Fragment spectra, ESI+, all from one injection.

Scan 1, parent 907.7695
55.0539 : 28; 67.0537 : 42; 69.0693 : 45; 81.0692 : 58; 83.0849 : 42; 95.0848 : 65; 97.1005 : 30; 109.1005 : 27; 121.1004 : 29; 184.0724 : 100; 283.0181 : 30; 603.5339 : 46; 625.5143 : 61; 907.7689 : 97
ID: By mass alone: 121.1004 C9H13+, 109.1005 C8H13+, 97.1005 C7H13+, 95.0848 C7H11+, 83.0849 C6H11+, 81.0692 C6H9+, 69.0693 C5H9+, 67.0537 C5H7+, 55.0539 C4H7+. Retention time: 14.2 min.

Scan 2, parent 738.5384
57.0694 : 11 C4H9+; 67.0537 : 12 C5H7+; 69.0330 : 13 C4H5O+; 69.0693 : 13 C5H9+; 81.0692 : 17 C6H9+; 83.0849 : 14 C6H11+; 86.0957 : 46 C5H12N+; 93.0692 : 8 C7H9+; 95.0848 : 19 C7H11+; 97.0640 : 9 C6H9O+; 97.1005 : 9 C7H13+; 146.9809 : 100 C2H5NaO4P+; 279.2672 : 18 C19H35O+; 679.4650 : 23
ID: Likely formula C40H78NO7P ([M+Na]+, ion C40H78NNaO7P+). Class: Glycerophospholipids. Confidence 0.90. Retention time: 14.2 min.

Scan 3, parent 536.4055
60.0804 : 6 C3H10N+; 86.0959 : 13 C5H12N+; 87.0992 : 2; 104.1064 : 100 C5H14NO+; 105.1098 : 20; 124.9991 : 8 C2H6O4P+; 184.0726 : 20 C5H15NO4P+; 185.0757 : 4
ID: Likely the lipid LPC O-20:1 (C28H58NO6P, [M+H]+). Confidence 0.85. Retention time: 14.2 min.

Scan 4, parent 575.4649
55.0538 : 31 C4H7+; 57.0695 : 67 C4H9+; 67.0537 : 73 C5H7+; 69.0693 : 50 C5H9+; 71.0850 : 48 C5H11+; 81.0693 : 97 C6H9+; 83.0849 : 48 C6H11+; 85.1005 : 30 C6H13+; 93.0692 : 23 C7H9+; 95.0849 : 100 C7H11+; 97.1005 : 32 C7H13+; 109.1005 : 55 C8H13+; 121.1005 : 25 C9H13+; 123.1161 : 27 C9H15+
ID: Tentative composition C36H63O5+. Retention time: 14.2 min.

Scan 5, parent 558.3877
55.0539 : 8 C4H7+; 57.0694 : 15 C4H9+; 67.0539 : 12 C5H7+; 81.0691 : 14 C6H9+; 86.0957 : 29 C5H12N+; 89.0589 : 19; 93.0692 : 8 C7H9+; 95.0847 : 15 C7H11+; 104.1062 : 100 C5H14NO+; 109.1007 : 9 C8H13+; 142.9377 : 39; 438.2958 : 13 C21H45NO6P+; 499.3144 : 74; 558.3920 : 9 C28H58NNaO6P+ (precursor)
ID: Likely formula C28H58NO6P ([M+Na]+, ion C28H58NNaO6P+). Class: Glycerophospholipids. Confidence 0.89. Retention time: 14.2 min.

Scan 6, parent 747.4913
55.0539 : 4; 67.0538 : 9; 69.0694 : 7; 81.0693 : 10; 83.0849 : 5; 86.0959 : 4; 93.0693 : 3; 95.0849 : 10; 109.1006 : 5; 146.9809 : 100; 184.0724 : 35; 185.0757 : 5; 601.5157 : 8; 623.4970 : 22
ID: By mass alone: 95.0849 C7H11+, 83.0849 C6H11+, 81.0693 C6H9+, 69.0694 C5H9+, 67.0538 C5H7+. Retention time: 14.2 min.

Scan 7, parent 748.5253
67.0537 : 59 C5H7+; 79.0536 : 50 C6H7+; 81.0692 : 36 C6H9+; 91.0535 : 53 C7H7+; 93.0691 : 42 C7H9+; 95.0848 : 30 C7H11+; 105.0690 : 27 C8H9+; 119.0847 : 29 C9H11+; 184.0726 : 25 C5H15NO4P+; 267.2863 : 31; 365.2637 : 28; 385.2725 : 43; 386.2761 : 100; 387.2790 : 76
ID: Tentative composition C43H75NO7P+. Class: Glycerophospholipids. Confidence 0.84. Retention time: 14.2 min.

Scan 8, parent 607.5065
55.0537 : 43 C4H7+; 57.0693 : 48 C4H9+; 67.0536 : 80 C5H7+; 69.0328 : 55 C4H5O+; 69.0692 : 56 C5H9+; 79.0535 : 60 C6H7+; 81.0691 : 80 C6H9+; 83.0848 : 44 C6H11+; 91.0534 : 41 C7H7+; 93.0690 : 68 C7H9+; 95.0846 : 79 C7H11+; 97.0639 : 51 C6H9O+; 121.1001 : 40 C9H13+; 279.2671 : 100 C19H35O+
ID: Tentative composition C41H67O3+. Retention time: 14.2 min.

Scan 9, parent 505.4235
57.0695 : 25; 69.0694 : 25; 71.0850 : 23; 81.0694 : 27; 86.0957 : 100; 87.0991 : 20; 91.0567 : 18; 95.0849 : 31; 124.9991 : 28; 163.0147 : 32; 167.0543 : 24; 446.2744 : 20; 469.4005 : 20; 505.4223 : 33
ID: Precursor loses 2 H2O to 469.4005. By mass alone: 95.0849 C7H11+, 86.0957 C5H12N+, 81.0694 C6H9+, 71.0850 C5H11+, 69.0694 C5H9+, 57.0695 C4H9+. Retention time: 14.2 min.

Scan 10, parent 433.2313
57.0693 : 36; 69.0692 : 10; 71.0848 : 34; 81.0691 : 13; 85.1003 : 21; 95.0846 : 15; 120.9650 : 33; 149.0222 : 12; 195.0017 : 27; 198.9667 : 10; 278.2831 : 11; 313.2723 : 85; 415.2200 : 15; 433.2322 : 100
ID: Precursor loses H2O to 415.2200. By mass alone: 95.0846 C7H11+, 85.1003 C6H13+, 81.0691 C6H9+, 71.0848 C5H11+, 69.0692 C5H9+, 57.0693 C4H9+. Retention time: 14.2 min.

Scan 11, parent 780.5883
57.0694 : 8 C4H9+; 60.0803 : 3; 71.0724 : 3; 71.0849 : 7 C5H11+; 85.1005 : 4 C6H13+; 86.0957 : 21 C5H12N+; 89.0590 : 16; 95.0848 : 3; 124.9991 : 8 C2H6O4P+; 133.0852 : 6; 146.9810 : 19; 184.0726 : 100 C5H15NO4P+; 575.5057 : 3; 597.4861 : 6
ID: Likely formula C45H82NO7P ([M+H]+, ion C45H83NO7P+). Class: Glycerophospholipids. Confidence 0.90. Retention time: 14.2 min.

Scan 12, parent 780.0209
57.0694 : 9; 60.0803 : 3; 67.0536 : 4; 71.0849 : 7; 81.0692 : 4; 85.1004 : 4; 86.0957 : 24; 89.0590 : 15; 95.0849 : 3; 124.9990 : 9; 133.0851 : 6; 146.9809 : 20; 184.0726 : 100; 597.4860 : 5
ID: By mass alone: 133.0851 C6H13O3+, 89.0590 C4H9O2+, 86.0957 C5H12N+, 71.0849 C5H11+, 57.0694 C4H9+. Retention time: 14.2 min.

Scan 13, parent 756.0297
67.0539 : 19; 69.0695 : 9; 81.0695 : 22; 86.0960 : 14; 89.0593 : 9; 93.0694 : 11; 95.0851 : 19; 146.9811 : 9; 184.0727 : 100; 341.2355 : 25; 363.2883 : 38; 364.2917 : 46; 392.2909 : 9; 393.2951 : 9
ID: By mass alone: 95.0851 C7H11+, 93.0694 C7H9+, 89.0593 C4H9O2+, 86.0960 C5H12N+, 81.0695 C6H9+, 69.0695 C5H9+, 67.0539 C5H7+. Retention time: 14.2 min.

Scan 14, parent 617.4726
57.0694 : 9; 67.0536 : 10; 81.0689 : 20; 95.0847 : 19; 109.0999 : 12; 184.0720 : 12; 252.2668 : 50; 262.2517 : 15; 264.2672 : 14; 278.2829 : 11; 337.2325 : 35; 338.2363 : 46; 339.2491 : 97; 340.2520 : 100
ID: Tentative composition C36H66NaO6+. Another ion of the same compound would help confirm this. Much of the strong signal is not assigned to this ion. Retention time: 14.2 min.

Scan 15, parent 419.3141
55.0539 : 9 C4H7+; 57.0694 : 69 C4H9+; 67.0537 : 20 C5H7+; 69.0693 : 13 C5H9+; 71.0850 : 100 C5H11+; 81.0692 : 31 C6H9+; 83.0847 : 9 C6H11+; 85.1005 : 52 C6H13+; 95.0848 : 36 C7H11+; 109.1003 : 14 C8H13+; 124.9991 : 16; 149.0224 : 82 C8H5O3+; 163.0145 : 27; 341.2343 : 10
ID: Tentatively Diisononyl phthalate, CC(C)CCCCCCOC(=O)c1ccccc1C(=O)OCCCCCCC(C)C or a related isomer (C26H42O4, [M+H]+). Class: Benzene and substituted derivatives. Confidence 0.70. Retention time: 14.3 min.
Ranked candidates for C26H42O4 [M+H]+: Diisononyl phthalate, CC(C)CCCCCCOC(=O)c1ccccc1C(=O)OCCCCCCC(C)C: 0.39; Dinonyl phthalate, CCCCCCCCCOC(=O)c1ccccc1C(=O)OCCCCCCCCC: 0.05; Bis(3,5,5-trimethylhexyl) phthalate, CC(CCOC(=O)c1ccccc1C(=O)OCCC(C)CC(C)(C)C)CC(C)(C)C: 0.05; Maxacalcitol, C=C1C(=CC=C2CCCC3(C)C2CCC3C(C)OCCC(C)(C)O)CC(O)CC1O: 0.04; something else: 0.47

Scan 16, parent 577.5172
55.0539 : 37 C4H7+; 57.0695 : 82 C4H9+; 67.0537 : 55 C5H7+; 69.0694 : 74 C5H9+; 71.0850 : 58 C5H11+; 81.0693 : 91 C6H9+; 83.0850 : 69 C6H11+; 85.1006 : 36 C6H13+; 95.0849 : 100 C7H11+; 97.1006 : 56 C7H13+; 109.1006 : 53 C8H13+; 121.1006 : 57 C9H13+; 139.1112 : 54 C9H15O+; 577.5174 : 80 C37H69O4+ (precursor)
ID: Tentative composition C37H69O4+. Retention time: 14.3 min.

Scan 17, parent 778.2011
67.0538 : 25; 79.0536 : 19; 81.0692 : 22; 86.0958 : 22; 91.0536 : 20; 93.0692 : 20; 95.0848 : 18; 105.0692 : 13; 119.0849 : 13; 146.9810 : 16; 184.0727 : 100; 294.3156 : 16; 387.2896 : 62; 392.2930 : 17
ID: By mass alone: 119.0849 C9H11+, 105.0692 C8H9+, 95.0848 C7H11+, 93.0692 C7H9+, 91.0536 C7H7+, 86.0958 C5H12N+, 81.0692 C6H9+, 79.0536 C6H7+, 67.0538 C5H7+. Retention time: 14.3 min.

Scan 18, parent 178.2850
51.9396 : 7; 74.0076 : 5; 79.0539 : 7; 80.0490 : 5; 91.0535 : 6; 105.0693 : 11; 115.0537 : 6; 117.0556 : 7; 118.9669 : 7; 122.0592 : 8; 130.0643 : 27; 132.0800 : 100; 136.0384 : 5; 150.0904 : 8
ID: Unknown. Retention time: 14.3 min.

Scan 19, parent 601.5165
57.0694 : 85 C4H9+; 67.0536 : 74 C5H7+; 69.0693 : 42 C5H9+; 71.0849 : 63 C5H11+; 79.0535 : 41 C6H7+; 81.0692 : 95 C6H9+; 83.0848 : 41 C6H11+; 85.1004 : 38 C6H13+; 93.0691 : 67 C7H9+; 95.0847 : 100 C7H11+; 107.0847 : 36 C8H11+; 109.1003 : 47 C8H13+; 121.1003 : 34 C9H13+; 601.5179 : 68 C39H69O4+ (precursor)
ID: Likely formula C39H70O5 ([M+H-H2O]+, ion C39H69O4+). Class: Glycerolipids. Confidence 0.89. Retention time: 14.3 min.

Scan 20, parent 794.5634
57.0695 : 9 C4H9+; 67.0538 : 11 C5H7+; 69.0694 : 7 C5H9+; 71.0724 : 5; 71.0850 : 6 C5H11+; 81.0693 : 12 C6H9+; 86.0957 : 55 C5H12N+; 95.0849 : 11 C7H11+; 146.9809 : 100 C2H5NaO4P+; 184.0724 : 35; 589.5160 : 10 C38H69O4+; 611.4993 : 30 C40H67O4+; 735.4918 : 6; 794.5623 : 5 C43H82NNaO8P+ (precursor)
ID: Likely formula C43H82NO8P ([M+Na]+, ion C43H82NNaO8P+). Class: Glycerophospholipids. Confidence 0.81. Retention time: 14.3 min.

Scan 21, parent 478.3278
57.0697 : 9 C4H9+; 71.0726 : 7; 71.0852 : 6 C5H11+; 81.0695 : 3; 85.1008 : 5 C6H13+; 86.0960 : 97 C5H12N+; 95.0851 : 4 C7H11+; 124.9993 : 23 C2H6O4P+; 163.0150 : 34 C5H8O4P+; 181.0254 : 7 C5H10O5P+; 184.0728 : 9 C5H15NO4P+; 283.2628 : 3; 419.2545 : 18; 478.3275 : 100 C24H49NO6P+ (precursor)
ID: Tentatively the lipid LPC 16:0 (C24H50NO7P, [M+H-H2O]+). Confidence 0.56. Retention time: 14.3 min.

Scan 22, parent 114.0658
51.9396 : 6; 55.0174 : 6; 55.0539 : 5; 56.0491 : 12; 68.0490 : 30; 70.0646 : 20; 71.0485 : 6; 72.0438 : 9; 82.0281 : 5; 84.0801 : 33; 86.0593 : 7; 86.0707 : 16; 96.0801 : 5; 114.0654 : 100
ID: Likely formula C4H7N3O ([M+H]+, ion C4H8N3O+). Retention time: 14.3 min.

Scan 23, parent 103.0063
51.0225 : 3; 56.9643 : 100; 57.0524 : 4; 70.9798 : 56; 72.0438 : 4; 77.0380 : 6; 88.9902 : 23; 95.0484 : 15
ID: Probably not a sample metabolite as such: calcium adduct ion, CaC2H7O2+. Confidence 0.65. Retention time: 14.3 min.

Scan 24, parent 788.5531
67.0538 : 4 C5H7+; 69.0331 : 3; 71.0725 : 4; 81.0694 : 4; 86.0959 : 33 C5H12N+; 95.0850 : 4 C7H11+; 124.9992 : 8; 146.9811 : 32 C2H5NaO4P+; 184.0726 : 100; 185.0758 : 10; 186.0771 : 11; 279.2672 : 6 C19H35O+; 605.4882 : 6 C41H65O3+; 729.4796 : 6 C41H71NaO7P+ (C3H9N lost)
ID: Tentative composition C44H80NNaO7P+. Class: Glycerophospholipids. Confidence 0.89. Retention time: 14.4 min.

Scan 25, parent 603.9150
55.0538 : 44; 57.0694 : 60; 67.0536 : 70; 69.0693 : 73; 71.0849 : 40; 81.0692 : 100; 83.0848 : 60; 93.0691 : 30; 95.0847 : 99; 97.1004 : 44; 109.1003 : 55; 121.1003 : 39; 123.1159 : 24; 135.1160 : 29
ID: By mass alone: 135.1160 C10H15+, 123.1159 C9H15+, 121.1003 C9H13+, 109.1003 C8H13+, 97.1004 C7H13+, 95.0847 C7H11+, 93.0691 C7H9+, 83.0848 C6H11+, 81.0692 C6H9+, 71.0849 C5H11+, 69.0693 C5H9+, 67.0536 C5H7+, 57.0694 C4H9+, 55.0538 C4H7+. Retention time: 14.4 min.

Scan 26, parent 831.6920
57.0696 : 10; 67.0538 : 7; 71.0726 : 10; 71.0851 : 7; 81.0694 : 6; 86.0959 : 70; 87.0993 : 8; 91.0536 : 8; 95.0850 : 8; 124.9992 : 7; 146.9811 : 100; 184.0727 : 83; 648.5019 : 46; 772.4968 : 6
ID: By mass alone: 95.0850 C7H11+, 91.0536 C7H7+, 86.0959 C5H12N+, 81.0694 C6H9+, 71.0851 C5H11+, 67.0538 C5H7+, 57.0696 C4H9+. Retention time: 14.4 min.

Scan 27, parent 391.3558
55.0538 : 13 C4H7+; 57.0693 : 26 C4H9+; 67.0536 : 63 C5H7+; 69.0692 : 22 C5H9+; 71.0849 : 22 C5H11+; 81.0691 : 74 C6H9+; 83.0847 : 16 C6H11+; 95.0846 : 65 C7H11+; 97.1003 : 13 C7H13+; 109.1002 : 38 C8H13+; 123.1157 : 25 C9H15+; 137.1315 : 17 C10H17+; 149.0222 : 100; 391.3555 : 77 C26H47O2+ (precursor)
ID: The ion is C26H47O2+. Class: Fatty Acyls. Confidence 0.98. Retention time: 14.4 min.

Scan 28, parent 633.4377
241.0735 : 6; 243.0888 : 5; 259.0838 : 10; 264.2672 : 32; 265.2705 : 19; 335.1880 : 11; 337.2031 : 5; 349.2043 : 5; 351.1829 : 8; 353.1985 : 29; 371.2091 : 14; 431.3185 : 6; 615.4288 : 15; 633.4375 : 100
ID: Unassigned. Retention time: 14.4 min.

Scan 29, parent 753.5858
71.0722 : 9; 81.0690 : 6 C6H9+; 86.0956 : 69 C5H12N+; 87.0990 : 7; 95.0849 : 5 C7H11+; 146.9807 : 69 C2H5NaO4P+; 184.0721 : 11; 309.2984 : 5; 363.2878 : 8; 531.5314 : 4; 570.5198 : 14 C38H68NO2+; 571.5236 : 100; 694.5161 : 4; 695.5151 : 43
ID: The ion is C41H83N2NaO6P+. Class: Sphingolipids. Confidence 0.94. Retention time: 14.4 min.

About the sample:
Organism or sample type: Homo sapiens
Instrument: Orbitrap Fusion Lumos
Study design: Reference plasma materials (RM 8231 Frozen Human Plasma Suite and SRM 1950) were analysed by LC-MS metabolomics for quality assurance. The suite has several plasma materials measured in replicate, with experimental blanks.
Group: suite 1 material C
Material: plasma (NIST RM 8231 suite)
Extract: cold ethanol protein precipitation
Method: C18 HSS T3, positive mode
Dataset: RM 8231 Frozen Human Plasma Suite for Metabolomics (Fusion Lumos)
